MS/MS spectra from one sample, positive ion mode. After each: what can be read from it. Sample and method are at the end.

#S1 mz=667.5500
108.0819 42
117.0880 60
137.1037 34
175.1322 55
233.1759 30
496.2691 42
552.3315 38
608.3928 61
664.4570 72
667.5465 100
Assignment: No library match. No formula scored well. Low-mass fragments fit 108.0819 C7H10N+. RT = 6.5 min

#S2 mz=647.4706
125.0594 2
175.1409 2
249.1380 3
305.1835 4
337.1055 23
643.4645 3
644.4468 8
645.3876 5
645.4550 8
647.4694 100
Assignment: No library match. No formula scored well. RT = 5.5 min

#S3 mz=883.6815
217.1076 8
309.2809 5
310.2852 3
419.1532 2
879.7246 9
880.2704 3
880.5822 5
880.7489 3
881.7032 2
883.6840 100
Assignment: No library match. No formula scored well. RT = 6.5 min

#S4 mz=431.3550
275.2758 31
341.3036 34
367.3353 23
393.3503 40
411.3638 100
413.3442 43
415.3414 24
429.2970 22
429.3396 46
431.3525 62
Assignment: Best ion formula, uncertain: C28H47O3+. A better scan would help confirm this. RT = 5.4 min

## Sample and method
Organism or sample type: Homo sapiens
Instrument: maXis
Material: skin
Clinical group: healthy
Data set: DrugMetabolism
